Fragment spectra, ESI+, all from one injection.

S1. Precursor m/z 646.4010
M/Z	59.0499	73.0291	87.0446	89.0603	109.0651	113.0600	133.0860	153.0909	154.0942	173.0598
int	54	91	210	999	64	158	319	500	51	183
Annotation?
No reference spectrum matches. No formula scored well. Small ions: 113.0600 C6H9O2+, 109.0651 C7H9O+, 89.0603 C4H9O2+, 87.0446 C4H7O2+, 73.0291 C3H5O2+, 59.0499 C3H7O+. Possible markers: 89.0603 (polyethylene glycol unit). RT = 387 s

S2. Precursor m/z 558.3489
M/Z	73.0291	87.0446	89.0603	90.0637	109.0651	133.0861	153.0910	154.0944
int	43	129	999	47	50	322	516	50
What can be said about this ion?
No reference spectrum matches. No formula scored well. Small ions: 109.0651 C7H9O+, 89.0603 C4H9O2+, 87.0446 C4H7O2+. Possible markers: 89.0603 (polyethylene glycol unit). RT = 389 s

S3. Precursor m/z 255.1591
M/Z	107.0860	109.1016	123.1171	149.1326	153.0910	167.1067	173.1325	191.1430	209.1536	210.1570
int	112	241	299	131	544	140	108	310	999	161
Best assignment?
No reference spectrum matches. No formula scored well. Small ions: 149.1326 C11H17+, 123.1171 C9H15+, 109.1016 C8H13+, 107.0860 C8H11+. RT = 390 s

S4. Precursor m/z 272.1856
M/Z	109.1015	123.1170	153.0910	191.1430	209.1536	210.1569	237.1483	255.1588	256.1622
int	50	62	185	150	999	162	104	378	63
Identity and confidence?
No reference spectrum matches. No formula scored well. Small ions: 123.1170 C9H15+, 109.1015 C8H13+. RT = 390 s

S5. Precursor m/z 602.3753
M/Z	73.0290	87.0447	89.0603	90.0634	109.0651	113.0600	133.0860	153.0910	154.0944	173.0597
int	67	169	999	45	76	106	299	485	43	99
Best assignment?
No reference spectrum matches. No formula scored well. Small ions: 113.0600 C6H9O2+, 109.0651 C7H9O+, 89.0603 C4H9O2+, 87.0447 C4H7O2+, 73.0290 C3H5O2+. Possible markers: 89.0603 (polyethylene glycol unit). RT = 391 s

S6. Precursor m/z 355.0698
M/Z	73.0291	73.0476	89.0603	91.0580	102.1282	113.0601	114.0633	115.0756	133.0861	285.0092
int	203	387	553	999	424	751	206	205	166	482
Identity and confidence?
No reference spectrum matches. No formula scored well. Small ions: 115.0756 C6H11O2+, 113.0601 C6H9O2+, 102.1282 C6H16N+, 89.0603 C4H9O2+, 73.0291 C3H5O2+. Possible markers: 89.0603 (polyethylene glycol unit). RT = 391 s

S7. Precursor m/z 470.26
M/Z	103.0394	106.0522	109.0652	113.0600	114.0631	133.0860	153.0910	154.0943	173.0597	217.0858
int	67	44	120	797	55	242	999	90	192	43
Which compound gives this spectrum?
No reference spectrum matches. No formula scored well. Small ions: 113.0600 C6H9O2+, 109.0652 C7H9O+, 103.0394 C4H7O3+. RT = 391 s

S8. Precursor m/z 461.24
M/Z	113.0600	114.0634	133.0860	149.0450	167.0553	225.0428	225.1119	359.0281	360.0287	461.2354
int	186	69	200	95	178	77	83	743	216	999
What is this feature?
Reads as siloxane background ion. RT = 392 s

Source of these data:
Species: Theonella swinhoei
Instrument: Q Exactive
Preparation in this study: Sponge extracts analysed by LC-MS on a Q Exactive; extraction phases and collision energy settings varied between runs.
Dataset: Theonella swinhoei (white chemotype)
MassIVE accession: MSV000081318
